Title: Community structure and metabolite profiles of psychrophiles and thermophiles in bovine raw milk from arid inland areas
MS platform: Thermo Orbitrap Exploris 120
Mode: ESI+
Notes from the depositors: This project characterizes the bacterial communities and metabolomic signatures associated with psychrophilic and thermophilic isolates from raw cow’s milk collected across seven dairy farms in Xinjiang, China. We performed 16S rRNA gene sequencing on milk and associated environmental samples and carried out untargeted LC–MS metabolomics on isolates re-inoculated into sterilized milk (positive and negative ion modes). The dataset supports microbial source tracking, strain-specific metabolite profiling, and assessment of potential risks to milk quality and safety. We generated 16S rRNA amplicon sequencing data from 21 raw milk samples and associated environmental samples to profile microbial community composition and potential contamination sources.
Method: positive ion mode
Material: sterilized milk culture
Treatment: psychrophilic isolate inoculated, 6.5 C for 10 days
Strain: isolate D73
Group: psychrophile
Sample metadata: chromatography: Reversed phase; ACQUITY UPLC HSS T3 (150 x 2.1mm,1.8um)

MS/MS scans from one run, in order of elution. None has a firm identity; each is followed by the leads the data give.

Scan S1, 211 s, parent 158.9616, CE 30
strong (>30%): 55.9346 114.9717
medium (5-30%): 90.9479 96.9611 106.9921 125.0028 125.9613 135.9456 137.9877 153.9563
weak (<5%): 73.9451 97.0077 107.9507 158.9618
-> Reads as inorganic or metal-containing ion. (p = 0.80)

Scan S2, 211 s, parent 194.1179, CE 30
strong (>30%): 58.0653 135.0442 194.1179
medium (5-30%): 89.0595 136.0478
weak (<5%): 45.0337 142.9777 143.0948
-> Best ion formula, uncertain: C11H16NO2+. (p = 0.66).
Annotated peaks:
  45.0337 = C2H5O+
  58.0653 = C3H8N+
  135.0442 = C8H7O2+
  194.1179 = C11H16NO2+ (precursor)
Candidates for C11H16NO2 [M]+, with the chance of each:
  (3-carboxyphenyl)methyl-trimethylazanium, C[N+](C)(C)Cc1cccc(C(=O)O)c1, p=0.47
  (4-carboxyphenyl)methyl-trimethylazanium, C[N+](C)(C)Cc1ccc(C(=O)O)cc1, p=0.05
  not listed, p=0.48

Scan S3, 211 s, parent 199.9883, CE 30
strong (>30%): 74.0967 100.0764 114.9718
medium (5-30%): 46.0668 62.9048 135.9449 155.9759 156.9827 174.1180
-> Reads as iron adduct ion (FeC5H8N2O3+). A better scan would help confirm this. (p = 0.93)

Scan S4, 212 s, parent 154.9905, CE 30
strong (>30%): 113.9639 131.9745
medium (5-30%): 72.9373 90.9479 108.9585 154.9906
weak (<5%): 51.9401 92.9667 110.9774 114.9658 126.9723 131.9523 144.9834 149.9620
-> Reads as inorganic or metal-containing ion. (p = 0.80)

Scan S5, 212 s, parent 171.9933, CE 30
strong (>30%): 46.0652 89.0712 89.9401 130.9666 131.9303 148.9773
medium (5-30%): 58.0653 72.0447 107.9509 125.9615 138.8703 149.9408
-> Reads as inorganic or metal-containing ion. (p = 0.80)

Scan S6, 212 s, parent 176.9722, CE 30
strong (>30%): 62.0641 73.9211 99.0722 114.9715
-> Reads as inorganic or metal-containing ion. A better scan would help confirm this. (p = 0.78)

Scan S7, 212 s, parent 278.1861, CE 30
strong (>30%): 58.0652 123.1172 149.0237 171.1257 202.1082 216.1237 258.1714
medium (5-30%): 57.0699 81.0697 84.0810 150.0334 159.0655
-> Fragments with one fitting formula: 123.1172 C9H15+, 84.0810 C5H10N+, 81.0697 C6H9+, 58.0652 C3H8N+, 57.0699 C4H9+.

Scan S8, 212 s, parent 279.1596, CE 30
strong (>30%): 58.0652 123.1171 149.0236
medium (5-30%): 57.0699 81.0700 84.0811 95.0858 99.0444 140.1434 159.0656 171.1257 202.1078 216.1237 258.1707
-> The ion is C16H23O4+. Class: Benzene and substituted derivatives. A better scan would help confirm this. (p = 0.96).
Annotated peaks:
  57.0699 = C4H9+
  81.0700 = C6H9+
  95.0858 = C7H11+
  99.0444 = C5H7O2+
  123.1171 = C9H15+
  149.0236 = C8H5O3+
  159.0656 = C7H11O4+
Candidates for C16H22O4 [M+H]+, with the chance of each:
  Diisobutyl phthalate, CC(C)COC(=O)c1ccccc1C(=O)OCC(C)C, p=0.25
  Octyl hydrogen phthalate, CCCCCCCCOC(=O)c1ccccc1C(=O)O, p=0.05
  Dibutyl phthalate, CCCCOC(=O)c1ccccc1C(=O)OCCCC, p=0.04
  MEHP, CCCCC(CC)COC(=O)c1ccccc1C(=O)O, p=0.03
  not listed, p=0.63

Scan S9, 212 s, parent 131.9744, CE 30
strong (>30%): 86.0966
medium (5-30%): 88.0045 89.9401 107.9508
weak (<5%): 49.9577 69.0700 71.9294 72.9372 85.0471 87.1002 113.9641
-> Reads as iron adduct ion (FeC2H6NO2+). A better scan would help confirm this. (p = 0.95) The spectrum may be mixed.

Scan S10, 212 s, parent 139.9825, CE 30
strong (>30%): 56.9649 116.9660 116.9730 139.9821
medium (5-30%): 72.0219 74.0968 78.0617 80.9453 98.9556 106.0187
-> Reads as inorganic or metal-containing ion. (p = 0.80)

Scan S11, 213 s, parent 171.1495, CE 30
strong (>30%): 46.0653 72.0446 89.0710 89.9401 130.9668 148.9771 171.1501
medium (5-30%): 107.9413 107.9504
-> Best ion formula, uncertain: C9H19N2O+.

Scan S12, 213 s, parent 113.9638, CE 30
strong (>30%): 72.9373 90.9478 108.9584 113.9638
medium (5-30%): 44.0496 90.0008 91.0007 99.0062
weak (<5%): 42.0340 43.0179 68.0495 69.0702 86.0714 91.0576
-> Reads as iron adduct ion (FeC2H4NO+). (p = 0.97)

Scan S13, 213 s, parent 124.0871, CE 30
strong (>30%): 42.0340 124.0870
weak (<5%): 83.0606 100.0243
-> Ion C6H10N3+, likely [M+H]+ of C6H9N3; structure open. (p = 0.83).
Annotated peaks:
  42.0340 = C2H4N+
  83.0606 = C4H7N2+
  124.0870 = C6H10N3+ (precursor)
Candidates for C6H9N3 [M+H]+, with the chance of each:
  3,3'-Iminobispropanenitrile, N#CCCNCCC#N, p=0.30
  2-amino-4,6-dimethylpyrimidine, Cc1cc(C)nc(N)n1, p=0.13
  2,5-dimethylpyrimidin-4-amine, Cc1ncc(C)c(N)n1, p=0.09
  not listed, p=0.48

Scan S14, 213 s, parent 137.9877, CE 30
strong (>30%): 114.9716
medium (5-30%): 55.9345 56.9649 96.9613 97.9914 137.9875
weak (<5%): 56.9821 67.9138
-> Reads as inorganic or metal-containing ion. (p = 0.80)

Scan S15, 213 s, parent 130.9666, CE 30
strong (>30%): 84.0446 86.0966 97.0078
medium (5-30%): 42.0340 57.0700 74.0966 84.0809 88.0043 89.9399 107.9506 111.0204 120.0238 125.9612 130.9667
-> Unassigned.

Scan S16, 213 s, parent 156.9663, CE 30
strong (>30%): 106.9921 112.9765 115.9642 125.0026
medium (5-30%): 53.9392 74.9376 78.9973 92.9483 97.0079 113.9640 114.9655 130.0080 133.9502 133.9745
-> Reads as inorganic or metal-containing ion. (p = 0.80)

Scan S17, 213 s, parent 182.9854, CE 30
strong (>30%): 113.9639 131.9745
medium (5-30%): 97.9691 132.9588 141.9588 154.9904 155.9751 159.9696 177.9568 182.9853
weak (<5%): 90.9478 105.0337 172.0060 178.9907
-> Reads as inorganic or metal-containing ion. (p = 0.80)

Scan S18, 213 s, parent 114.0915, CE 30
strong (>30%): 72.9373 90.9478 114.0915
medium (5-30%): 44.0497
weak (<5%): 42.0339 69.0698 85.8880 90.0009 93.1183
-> Ion C6H12NO+, likely [M+H]+ of C6H11NO; structure open. The spectrum may be mixed.

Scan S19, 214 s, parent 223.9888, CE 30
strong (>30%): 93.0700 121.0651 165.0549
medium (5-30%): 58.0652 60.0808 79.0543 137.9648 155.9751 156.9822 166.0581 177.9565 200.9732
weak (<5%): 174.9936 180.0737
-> Not annotated. The spectrum may be mixed.

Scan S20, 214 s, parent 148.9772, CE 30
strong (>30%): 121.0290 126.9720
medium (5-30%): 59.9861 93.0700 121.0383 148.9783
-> Reads as iron adduct ion (FeC3H6N2Na+). A better scan would help confirm this. (p = 0.94) The spectrum may be mixed.

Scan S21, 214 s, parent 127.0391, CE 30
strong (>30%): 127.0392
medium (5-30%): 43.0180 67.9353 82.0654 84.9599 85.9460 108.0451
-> The ion is C6H7O3+.

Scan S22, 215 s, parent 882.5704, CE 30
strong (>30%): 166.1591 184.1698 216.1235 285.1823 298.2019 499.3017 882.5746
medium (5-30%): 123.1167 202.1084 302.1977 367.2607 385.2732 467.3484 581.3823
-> Fragments with one fitting formula: 166.1591 C11H20N+, 123.1167 C9H15+.

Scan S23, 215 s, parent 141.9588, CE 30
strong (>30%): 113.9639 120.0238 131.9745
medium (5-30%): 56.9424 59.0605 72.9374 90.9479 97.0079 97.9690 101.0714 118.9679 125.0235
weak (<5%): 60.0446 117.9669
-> Reads as inorganic or metal-containing ion. (p = 0.80)

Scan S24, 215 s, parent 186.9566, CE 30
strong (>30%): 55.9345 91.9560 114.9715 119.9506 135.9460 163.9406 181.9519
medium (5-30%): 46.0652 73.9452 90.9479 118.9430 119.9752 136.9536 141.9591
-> Reads as inorganic or metal-containing ion. (p = 0.80)

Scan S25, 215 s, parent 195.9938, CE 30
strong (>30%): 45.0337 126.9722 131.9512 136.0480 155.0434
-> Reads as inorganic or metal-containing ion. A better scan would help confirm this. (p = 0.78)

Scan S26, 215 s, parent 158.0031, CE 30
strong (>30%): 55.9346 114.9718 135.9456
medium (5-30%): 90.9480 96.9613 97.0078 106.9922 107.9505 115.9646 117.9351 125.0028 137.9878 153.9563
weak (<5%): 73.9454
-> Reads as inorganic or metal-containing ion. (p = 0.80)

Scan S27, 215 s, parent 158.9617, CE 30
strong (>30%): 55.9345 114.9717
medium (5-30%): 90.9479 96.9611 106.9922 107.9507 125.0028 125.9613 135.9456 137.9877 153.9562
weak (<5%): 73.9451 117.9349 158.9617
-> Reads as inorganic or metal-containing ion. (p = 0.80)

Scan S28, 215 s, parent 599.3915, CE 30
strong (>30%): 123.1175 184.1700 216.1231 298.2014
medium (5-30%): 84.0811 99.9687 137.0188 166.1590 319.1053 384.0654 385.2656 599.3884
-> Fragments with one fitting formula: 166.1590 C11H20N+, 123.1175 C9H15+, 84.0811 C5H10N+. Possible markers: 84.0811 (lysine or pipecolate immonium).

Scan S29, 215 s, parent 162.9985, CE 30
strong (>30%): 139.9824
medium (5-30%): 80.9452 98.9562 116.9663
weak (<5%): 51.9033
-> Reads as inorganic or metal-containing ion. (p = 0.80)
